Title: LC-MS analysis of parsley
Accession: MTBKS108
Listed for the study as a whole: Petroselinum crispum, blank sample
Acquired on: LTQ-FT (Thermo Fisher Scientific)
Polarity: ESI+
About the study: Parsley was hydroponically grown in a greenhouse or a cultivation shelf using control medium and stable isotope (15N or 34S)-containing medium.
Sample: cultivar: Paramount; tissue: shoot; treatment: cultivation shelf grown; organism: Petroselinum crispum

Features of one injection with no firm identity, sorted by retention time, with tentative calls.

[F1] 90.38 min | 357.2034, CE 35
257.1512:100[C15H22NaO2+]
Call: [M+Na]+ of C20H30O4; best candidate, uncertain: Lapidine, CC=C(C)C(=O)OC1CC(C)=CC(=O)C2(C)CCC(O)(C(C)C)C12. Likely class: Prenol lipids. (p = 0.53).
Structure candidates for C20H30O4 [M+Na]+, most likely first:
- Lapidine, CC=C(C)C(=O)OC1CC(C)=CC(=O)C2(C)CCC(O)(C(C)C)C12, p=53%
- something else, p=47%

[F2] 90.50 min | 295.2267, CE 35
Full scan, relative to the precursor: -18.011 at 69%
179.1432:5[C12H19O+] 277.2164:100[C18H29O2+ (H2O lost)]
Call: Ion formula C18H31O3+; adduct and structure open. (p = 1.00)

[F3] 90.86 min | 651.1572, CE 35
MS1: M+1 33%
271.0606:99[C15H11O5+] 425.2740:4 433.1129:10[C21H21O10+] 475.1253:6[C23H23O11+] 481.1324:5[C22H25O12+] 493.2779:14 519.1147:100[C24H23O13+] 519.2190:8 561.2023:4 562.9539:8 565.1581:8 614.2773:8 614.7421:10
Call: Likely formula C29H30O17 ([M+H]+, ion C29H31O17+). (p = 0.70)

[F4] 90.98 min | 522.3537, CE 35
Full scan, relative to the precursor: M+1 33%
184.0735:100[C5H15NO4P+] 194.1492:4 205.9376:5 293.2102:5 355.1907:5 425.2914:10 469.1573:5 480.4949:7 504.3486:16 516.9761:13 518.4675:9 519.5979:7 520.3373:5
Call: Best ion formula, uncertain: C26H53NO7P+. Likely class: Glycerophospholipids. (p = 0.58)

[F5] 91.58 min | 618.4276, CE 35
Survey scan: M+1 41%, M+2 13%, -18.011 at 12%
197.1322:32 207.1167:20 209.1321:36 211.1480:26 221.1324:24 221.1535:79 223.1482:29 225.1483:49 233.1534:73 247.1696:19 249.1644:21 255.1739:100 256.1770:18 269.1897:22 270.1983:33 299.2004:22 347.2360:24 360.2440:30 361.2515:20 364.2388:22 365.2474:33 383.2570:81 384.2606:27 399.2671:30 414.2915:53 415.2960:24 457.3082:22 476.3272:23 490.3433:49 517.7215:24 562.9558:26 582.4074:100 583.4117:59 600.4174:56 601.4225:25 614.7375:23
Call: Mass differences fit H2O to 600.4174, 2 H2O to 582.4074. Tentative formulas, best first: C38H56N3O4+ (score 0.15, explains 93%).

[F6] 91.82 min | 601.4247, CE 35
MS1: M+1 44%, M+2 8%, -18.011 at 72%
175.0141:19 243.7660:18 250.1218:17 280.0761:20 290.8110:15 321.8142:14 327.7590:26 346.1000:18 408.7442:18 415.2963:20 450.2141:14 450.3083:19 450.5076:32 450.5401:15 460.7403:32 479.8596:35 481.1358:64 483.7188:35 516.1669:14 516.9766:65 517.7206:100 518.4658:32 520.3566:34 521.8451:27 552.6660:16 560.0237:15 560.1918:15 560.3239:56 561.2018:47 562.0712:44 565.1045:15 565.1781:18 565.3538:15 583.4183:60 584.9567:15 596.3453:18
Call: Best ion formula, uncertain: C40H57O4+. A better scan would help confirm this. Some main peaks are unassigned, so the spectrum may be mixed.

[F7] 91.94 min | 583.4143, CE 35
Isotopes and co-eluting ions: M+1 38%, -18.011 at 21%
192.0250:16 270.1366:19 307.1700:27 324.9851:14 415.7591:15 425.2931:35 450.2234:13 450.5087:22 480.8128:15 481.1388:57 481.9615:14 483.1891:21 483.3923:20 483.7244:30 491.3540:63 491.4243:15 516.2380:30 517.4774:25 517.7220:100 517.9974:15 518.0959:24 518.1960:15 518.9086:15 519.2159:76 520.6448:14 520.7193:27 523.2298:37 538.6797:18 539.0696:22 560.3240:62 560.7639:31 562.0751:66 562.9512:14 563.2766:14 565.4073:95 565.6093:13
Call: Best ion formula, uncertain: C40H55O3+. This ion alone may not settle the call. Some main peaks are unassigned, so the spectrum may be mixed.

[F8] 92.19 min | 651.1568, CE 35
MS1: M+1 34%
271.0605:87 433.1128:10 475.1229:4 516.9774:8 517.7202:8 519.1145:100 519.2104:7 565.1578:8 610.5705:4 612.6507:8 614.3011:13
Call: Mass differences fit C5H8O4 to 519.1145. Tentative formulas, best first: C29H31O17+ (score 0.40, explains 46%).

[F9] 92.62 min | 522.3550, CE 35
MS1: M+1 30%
184.0733:100[C5H15NO4P+] 504.3457:72[C26H51NO6P+ (H2O lost)] 517.7189:8
Call: Best ion formula, uncertain: C26H53NO7P+. This spectrum alone may not be enough to confirm it. (p = 0.80)

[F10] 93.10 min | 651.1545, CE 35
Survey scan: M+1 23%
271.0606:98[C15H11O5+] 433.1143:11[C21H21O10+] 475.1264:6 516.9774:6 517.7200:10 519.1149:100[C24H23O13+] 562.0750:6 563.8325:5 565.1548:8[C26H29O14+ (C3H2O3 lost)] 610.5721:5 613.6956:4 614.3431:6 614.7433:6
Call: Likely formula C29H30O17 ([M+H]+, ion C29H31O17+). (p = 0.70)

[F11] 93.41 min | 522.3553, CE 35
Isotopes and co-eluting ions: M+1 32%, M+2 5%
184.0731:100[C5H15NO4P+] 504.3449:55[C26H51NO6P+ (H2O lost)] 516.9749:5 517.7159:7
Call: Ion formula C26H53NO7P+; adduct and structure open. A better scan would help confirm this. (p = 0.97)

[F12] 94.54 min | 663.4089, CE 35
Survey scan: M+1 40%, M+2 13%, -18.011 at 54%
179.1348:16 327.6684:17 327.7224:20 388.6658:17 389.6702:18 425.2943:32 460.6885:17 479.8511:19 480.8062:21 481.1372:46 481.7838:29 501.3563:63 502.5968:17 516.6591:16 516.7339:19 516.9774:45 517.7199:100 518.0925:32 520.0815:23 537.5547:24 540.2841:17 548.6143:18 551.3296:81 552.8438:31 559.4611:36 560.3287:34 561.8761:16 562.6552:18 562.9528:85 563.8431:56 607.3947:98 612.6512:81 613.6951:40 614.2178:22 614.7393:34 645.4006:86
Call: Mass differences fit H2O to 645.4006, C6H10O5 to 501.3563.

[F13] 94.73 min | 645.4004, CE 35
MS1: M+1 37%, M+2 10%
201.9197:8 269.1746:25[C15H25O4+] 323.1995:21[C22H27O2+] 341.2107:42[C22H29O3+] 359.2217:37[C22H31O4+] 377.1936:9 377.2314:13[C22H33O5+] 394.9150:20 395.2062:45[C21H31O7+] 395.8858:7 415.2466:45[C25H35O5+] 433.2576:93[C25H37O6+] 435.2736:10[C25H39O6+] 479.8498:9 480.4962:11 483.0730:14 516.7267:9 516.9722:15 517.3372:8[C27H49O9+] 517.7195:32 520.0961:8 520.3422:8 520.7143:7 541.3547:8[C33H49O6+] 543.0363:6 561.1989:24 562.9482:9 571.3626:17[C34H51O7+ (C3H6O2 lost)] 591.3638:11 597.3812:9[C36H53O7+ (CH4O2 lost)] 609.3787:74[C37H53O7+ (2 H2O lost)] 609.5560:7 610.5732:9 612.6467:15 614.7391:15 627.3901:100[C37H55O8+ (H2O lost)]
Call: Best ion formula, uncertain: C37H57O9+. (p = 0.58)

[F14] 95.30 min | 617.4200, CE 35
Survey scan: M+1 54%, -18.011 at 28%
209.1326:8[C16H17+] 221.1538:17[C14H21O2+] 223.1480:9[C17H19+] 225.1484:14[C13H21O3+] 364.2399:6 377.2477:18[C26H33O2+] 391.2624:12[C27H35O2+] 394.9090:15 414.9064:8 425.2892:13 431.2946:76[C30H39O2+] 449.9408:8 449.9856:6 479.8586:13 480.8115:8 481.1337:19 482.1068:11 517.7181:30 518.0943:10 518.5909:8 519.2145:23 519.5898:5 520.7061:11 559.3793:23[C37H51O4+ (C3H6O lost)] 559.4529:6 559.8682:6 560.1770:6 560.3205:11 561.1968:20 562.9550:21 581.4001:12[C40H53O3+ (2 H2O lost)] 599.4108:100[C40H55O4+ (H2O lost)] 606.9780:7 613.5953:6 614.2984:19 615.7889:13
Call: Best ion formula, uncertain: C40H57O5+. (p = 0.60)

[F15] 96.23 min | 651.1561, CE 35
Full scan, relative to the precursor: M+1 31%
250.0385:5 271.0605:69[C15H11O5+] 418.0202:5 433.1149:13[C21H21O10+] 475.1231:8[C23H23O11+] 516.9766:13 517.7202:19 518.4656:7 518.8406:11 519.1145:100[C24H23O13+] 519.2148:13 553.5665:4 562.9572:6 565.1556:11[C26H29O14+ (C3H2O3 lost)] 610.5745:5 612.6481:8 613.6935:6 614.3452:6 614.7418:10
Call: Best ion formula, uncertain: C29H31O17+. (p = 0.63).
Structure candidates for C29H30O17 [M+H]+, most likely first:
- Malonylapiin, O=C(O)CC(=O)OCC1OC(Oc2cc(O)c3c(=O)cc(-c4ccc(O)cc4)oc3c2)C(OC2OCC(O)(CO)C2O)C(O)C1O, p=18%
- Apigenin 7-O-(6''-malonyl-apiosyl-glucoside), O=C(O)CC(=O)OCC1OC(OCC2OC(Oc3cc(O)c4c(=O)cc(-c5ccc(O)cc5)oc4c3)C(O)C(O)C2O)C(O)C1O, p=3%
- something else, p=79%
